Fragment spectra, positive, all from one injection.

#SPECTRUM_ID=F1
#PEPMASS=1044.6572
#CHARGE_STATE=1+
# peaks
267.169: 34; 334.247: 111 = C17H33N3NaO2+; 379.272: 40; 405.284: 160; 477.268: 47; 495.280: 105; 608.365: 54; 657.458: 36; 721.448: 59; 728.496: 55
800.479: 74; 818.490: 25; 931.576: 41; 1044.659: 999 = C52H91N7NaO13+ (precursor)
Annotation: Tentatively [Ile4]Surfactin, CCC(C)C1NC(=O)C(CC(C)C)NC(=O)C(CC(C)C)NC(=O)C(CCC(=O)O)NC(=O)CC(CCCCCCCC(C)C)OC(=O)C(CC(C)C)NC(=O)C(CC(C)C)NC(=O)C(CC(=O)O)NC1=O or a related isomer (C52H91N7O13, [M+Na]+). Likely class: Peptidomimetics. Estimated probability 0.52. Retention 5.6 min.

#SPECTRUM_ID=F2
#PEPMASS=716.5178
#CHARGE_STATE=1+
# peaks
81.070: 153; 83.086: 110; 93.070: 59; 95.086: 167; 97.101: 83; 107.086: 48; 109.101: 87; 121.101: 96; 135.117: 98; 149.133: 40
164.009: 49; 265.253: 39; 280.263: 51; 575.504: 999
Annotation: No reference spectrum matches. Formula: undetermined. By mass alone: 135.117 C10H15+, 121.101 C9H13+, 109.101 C8H13+, 97.101 C7H13+, 95.086 C7H11+, 93.070 C7H9+, 83.086 C6H11+, 81.070 C6H9+. Retention 5.6 min.

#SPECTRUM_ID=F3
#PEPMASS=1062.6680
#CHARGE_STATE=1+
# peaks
320.232: 153 = C16H31N3NaO2+; 391.268: 351; 463.254: 160; 481.261: 107; 594.351: 90; 707.428: 162; 721.447: 81; 732.484: 68; 746.507: 66; 804.475: 63
818.493: 149; 836.510: 30; 949.581: 55 = C46H82N6NaO13+; 1062.668: 999 = C52H93N7NaO14+ (precursor)
Annotation: Tentatively CC(C)CCCCCCCCC(O)CC(=O)NC(CCC(=O)O)C(=O)NC(CC(C)C)C(=O)NC(CC(C)C)C(=O)NC(C(=O)NC(CC(=O)O)C(=O)NC(CC(C)C)C(=O)NC(CC(C)C)C(=O)O)C(C)C or a related isomer (C52H93N7O14, [M+Na]+). Likely class: Carboxylic acids and derivatives. Estimated probability 0.51. Retention 5.4 min.

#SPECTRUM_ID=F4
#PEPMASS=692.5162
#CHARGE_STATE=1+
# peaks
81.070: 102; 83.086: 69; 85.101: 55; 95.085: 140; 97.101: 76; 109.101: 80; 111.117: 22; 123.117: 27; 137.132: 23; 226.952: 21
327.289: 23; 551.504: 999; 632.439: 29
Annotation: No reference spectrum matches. Formula: undetermined. By mass alone: 109.101 C8H13+, 97.101 C7H13+, 95.085 C7H11+, 85.101 C6H13+, 83.086 C6H11+, 81.070 C6H9+. Retention 6.0 min.

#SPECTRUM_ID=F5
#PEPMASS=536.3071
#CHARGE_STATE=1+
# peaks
86.097: 252 = C5H12N+; 110.072: 182 = C5H8N3+; 150.148: 150; 183.149: 117 = C10H19N2O+; 211.145: 133 = C11H19N2O2+; 229.155: 784 = C11H21N2O3+; 264.170: 156 = C14H22N3O2+; 310.173: 295 = C10H24N5O6+; 326.208: 913 = C16H28N3O4+; 423.258: 999
Annotation: Tentative composition C26H42N5O7+. Estimated probability 0.68. Retention 3.1 min.

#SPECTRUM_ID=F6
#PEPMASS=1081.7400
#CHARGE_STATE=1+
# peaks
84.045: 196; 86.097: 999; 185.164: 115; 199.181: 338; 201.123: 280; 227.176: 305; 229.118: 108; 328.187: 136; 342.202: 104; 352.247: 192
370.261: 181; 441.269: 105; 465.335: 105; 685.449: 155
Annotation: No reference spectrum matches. Formula: undetermined. By mass alone: 86.097 C5H12N+, 84.045 C4H6NO+. Possible markers: 86.097 (leucine or isoleucine immonium), 84.045 (glutamate or glutamine fragment). Retention 5.7 min.

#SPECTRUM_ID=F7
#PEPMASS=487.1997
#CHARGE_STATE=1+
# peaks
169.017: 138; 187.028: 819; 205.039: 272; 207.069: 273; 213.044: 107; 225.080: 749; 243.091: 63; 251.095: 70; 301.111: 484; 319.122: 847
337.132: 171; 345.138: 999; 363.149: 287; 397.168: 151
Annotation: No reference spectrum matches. Tentative formulas, best first: C26H32ClN2O5+ (100% of fragment height). Retention 4.3 min.

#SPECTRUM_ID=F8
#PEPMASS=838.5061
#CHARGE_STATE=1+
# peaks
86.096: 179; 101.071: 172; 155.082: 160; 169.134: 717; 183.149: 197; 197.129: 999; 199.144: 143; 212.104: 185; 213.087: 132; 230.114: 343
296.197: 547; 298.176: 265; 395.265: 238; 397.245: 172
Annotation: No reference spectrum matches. Formula: undetermined. By mass alone: 169.134 C9H17N2O+, 155.082 C7H11N2O2+, 101.071 C4H9N2O+, 86.096 C5H12N+. Possible markers: 86.096 (leucine or isoleucine immonium). Retention 3.1 min.

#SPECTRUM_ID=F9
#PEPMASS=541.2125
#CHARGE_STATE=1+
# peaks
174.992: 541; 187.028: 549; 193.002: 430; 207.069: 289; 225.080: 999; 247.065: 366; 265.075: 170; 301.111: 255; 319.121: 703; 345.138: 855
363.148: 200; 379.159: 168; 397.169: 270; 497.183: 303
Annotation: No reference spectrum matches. Tentative formulas, best first: C27H33N4O6S+ (95% of fragment height); C26H37O10S+ (94% of fragment height). Losses from the precursor: C6H10O5 to 379.159. Retention 4.5 min.

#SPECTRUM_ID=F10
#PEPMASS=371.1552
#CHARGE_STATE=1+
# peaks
88.076: 40; 96.044: 30; 122.060: 39; 124.076: 108 = C7H10NO+; 125.084: 45; 133.089: 560; 136.040: 26; 136.076: 36; 137.084: 45; 164.107: 464 = C10H14NO+
165.079: 999 = C9H11NO2+•; 168.102: 150 = C9H14NO2+; 192.113: 265 = C10H14N3O+; 371.154: 345 = C19H23N4O2S+ (precursor)
Annotation: Tentative composition C19H23N4O2S+. Estimated probability 0.81. Retention 3.6 min.
Ranked candidates: CCN(CCO)c1ccc(N=Nc2sc3cc(OC)ccc3[n+]2C)cc1 as [M]+ 30% | CCOc1ccc2nc(N=Nc3ccc(N(CC)CCO)cc3)sc2c1 as [M+H]+ 4% | something else 66%

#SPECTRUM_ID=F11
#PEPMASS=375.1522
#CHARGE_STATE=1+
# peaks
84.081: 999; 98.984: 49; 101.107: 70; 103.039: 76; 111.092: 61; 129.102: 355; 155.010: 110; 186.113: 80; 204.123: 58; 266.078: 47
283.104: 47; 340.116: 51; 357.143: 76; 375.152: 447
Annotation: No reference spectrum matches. Tentative formulas, best first: C17H24N2NaO6+ (98% of fragment height). By mass alone: 129.102 C6H13N2O+, 111.092 C6H11N2+, 103.039 C4H7O3+, 101.107 C5H13N2+, 84.081 C5H10N+. Possible markers: 84.081 (lysine or pipecolate immonium). Retention 4.5 min.

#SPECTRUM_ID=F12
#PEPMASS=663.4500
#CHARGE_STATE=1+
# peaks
327.078: 289 = C18H16O4P+; 383.141: 414 = C22H24O4P+; 439.204: 552 = C26H32O4P+; 495.266: 999 = C30H40O4P+; 551.329: 585 = C34H48O4P+; 607.393: 323 = C38H56O4P+; 663.454: 100 = C42H64O4P+ (precursor)
Annotation: Likely Tris(2,4-di-tert-butylphenyl)phosphate, CC(C)(C)c1ccc(OP(=O)(Oc2ccc(C(C)(C)C)cc2C(C)(C)C)Oc2ccc(C(C)(C)C)cc2C(C)(C)C)c(C(C)(C)C)c1 (C42H63O4P, [M+H]+). Likely class: Organic phosphoric acids and derivatives. Estimated probability 0.75. Retention 5.3 min.
Ranked candidates for C42H63O4P [M+H]+: Tris(2,4-di-tert-butylphenyl)phosphate, CC(C)(C)c1ccc(OP(=O)(Oc2ccc(C(C)(C)C)cc2C(C)(C)C)Oc2ccc(C(C)(C)C)cc2C(C)(C)C)c(C(C)(C)C)c1 75% | something else 25%

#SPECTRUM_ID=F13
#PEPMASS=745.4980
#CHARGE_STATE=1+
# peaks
85.059: 53; 95.086: 52 = C7H11+; 195.003: 999 = C3H9NaO6P+; 249.160: 221; 277.155: 79 = C11H27NaO4P+; 279.164: 42; 379.224: 210; 625.459: 48; 663.496: 61; 685.483: 277 = C38H70O8P+
722.078: 44; 745.498: 783 = C38H75NaO10P+ (precursor)
Annotation: Tentative composition C38H75NaO10P+. Estimated probability 0.54. Retention 6.0 min.

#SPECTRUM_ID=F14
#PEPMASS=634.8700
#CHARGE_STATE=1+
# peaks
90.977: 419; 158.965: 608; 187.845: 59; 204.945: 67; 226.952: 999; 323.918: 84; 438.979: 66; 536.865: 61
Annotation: Likely inorganic or metal-containing ion. Estimated probability 0.80. Retention 7.0 min.

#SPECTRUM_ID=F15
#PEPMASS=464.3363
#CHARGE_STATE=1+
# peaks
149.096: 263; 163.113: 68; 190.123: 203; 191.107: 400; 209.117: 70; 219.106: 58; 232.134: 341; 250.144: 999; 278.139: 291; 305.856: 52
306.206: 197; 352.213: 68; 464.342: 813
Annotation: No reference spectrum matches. Tentative formulas, best first: C27H46NO5+ (91% of fragment height). Top candidate: [M+H]+ of C27H45NO5. Assuming C27H46NO5+: assigned ions: 352.213 C19H30NO5+, 306.206 C18H28NO3+, 278.139 C15H20NO4+, 250.144 C14H20NO3+, 232.134 C14H18NO2+, 209.117 C12H17O3+, 191.107 C12H15O2+, 190.123 C12H16NO+, 163.113 C11H15O+, 149.096 C10H13O+. Retention 5.8 min.

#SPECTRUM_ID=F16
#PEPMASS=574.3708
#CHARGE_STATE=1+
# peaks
86.096: 94 = C5H12N+; 110.071: 336 = C5H8N3+; 166.061: 269 = C7H8N3O2+; 178.134: 112 = C10H16N3+; 183.149: 88 = C10H19N2O+; 211.145: 109 = C11H19N2O2+; 223.156: 195 = C11H19N4O+; 234.124: 262 = C12H16N3O2+; 251.150: 999 = C12H19N4O2+; 261.134: 118 = C13H17N4O2+
279.146: 101 = C13H19N4O3+; 364.235: 566 = C18H30N5O3+; 376.198: 157 = C18H26N5O4+; 574.379: 93
Annotation: C29H48N7O5+; most likely C29H47N7O5 as [M+H]+. No structure assigned. Likely class: Carboxylic acids and derivatives. Estimated probability 0.90. Retention 3.2 min.

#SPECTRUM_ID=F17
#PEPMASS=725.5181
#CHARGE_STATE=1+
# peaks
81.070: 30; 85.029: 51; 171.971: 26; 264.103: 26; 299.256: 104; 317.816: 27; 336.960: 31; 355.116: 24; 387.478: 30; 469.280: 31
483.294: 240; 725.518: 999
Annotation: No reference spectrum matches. Formula: undetermined. By mass alone: 85.029 C4H5O2+, 81.070 C6H9+. Retention 6.9 min.

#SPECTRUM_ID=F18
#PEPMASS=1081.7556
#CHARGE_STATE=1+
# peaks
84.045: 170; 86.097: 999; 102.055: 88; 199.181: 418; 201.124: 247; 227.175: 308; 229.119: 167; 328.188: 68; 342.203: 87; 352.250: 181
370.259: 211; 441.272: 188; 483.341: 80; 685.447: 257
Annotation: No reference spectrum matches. Formula: undetermined. By mass alone: 102.055 C4H8NO2+, 86.097 C5H12N+, 84.045 C4H6NO+. Possible markers: 86.097 (leucine or isoleucine immonium), 84.045 (glutamate or glutamine fragment). Retention 5.8 min.

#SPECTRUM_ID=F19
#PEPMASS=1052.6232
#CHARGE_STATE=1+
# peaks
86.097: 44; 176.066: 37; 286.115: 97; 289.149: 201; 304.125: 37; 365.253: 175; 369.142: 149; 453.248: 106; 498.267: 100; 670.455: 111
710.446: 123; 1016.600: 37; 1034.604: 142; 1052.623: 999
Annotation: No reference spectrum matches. Formula: undetermined. Losses from the precursor: 2 H2O to 1016.600. By mass alone: 86.097 C5H12N+. Possible markers: 86.097 (leucine or isoleucine immonium). Retention 5.6 min.

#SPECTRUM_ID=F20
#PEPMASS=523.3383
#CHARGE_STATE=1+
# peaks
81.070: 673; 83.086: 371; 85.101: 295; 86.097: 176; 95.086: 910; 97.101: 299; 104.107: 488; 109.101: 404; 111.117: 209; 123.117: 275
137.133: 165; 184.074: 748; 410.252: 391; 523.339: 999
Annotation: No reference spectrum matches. Tentative formulas, best first: C28H47N2O7+ (82% of fragment height). Assuming C28H47N2O7+: fragments: 137.133 C10H17+, 123.117 C9H15+, 111.117 C8H15+, 109.101 C8H13+, 104.107 C5H14NO+, 97.101 C7H13+, 95.086 C7H11+, 86.097 C5H12N+, 85.101 C6H13+, 83.086 C6H11+, 81.070 C6H9+. Retention 5.2 min.

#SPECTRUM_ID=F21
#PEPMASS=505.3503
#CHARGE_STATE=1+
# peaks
81.033: 31 = C5H5O+; 81.070: 37 = C6H9+; 83.049: 148 = C5H7O+; 105.070: 36 = C8H9+; 111.044: 118 = C6H7O2+; 121.065: 116 = C8H9O+; 127.112: 24 = C8H15O+; 129.054: 197 = C6H9O3+; 385.294: 34; 393.225: 191 = C20H34NaO6+
456.941: 34; 505.351: 999 = C28H50NaO6+ (precursor)
Annotation: Tentative composition C28H50NaO6+. Estimated probability 0.51. Retention 6.1 min.

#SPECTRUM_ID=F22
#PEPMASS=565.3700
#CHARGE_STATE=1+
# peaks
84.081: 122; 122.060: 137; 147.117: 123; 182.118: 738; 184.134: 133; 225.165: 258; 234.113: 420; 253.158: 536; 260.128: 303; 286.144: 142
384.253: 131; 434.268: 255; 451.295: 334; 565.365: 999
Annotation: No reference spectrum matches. Tentative formulas, best first: C27H53N2O10+ (96% of fragment height). By mass alone: 147.117 C11H15+, 84.081 C5H10N+. Possible markers: 84.081 (lysine or pipecolate immonium). Retention 4.4 min.

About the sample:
Organism: Bacillus subtilis
Acquired on: Q Exactive
Medium: LB
Study: Bacilus subtilis fungus interaction II
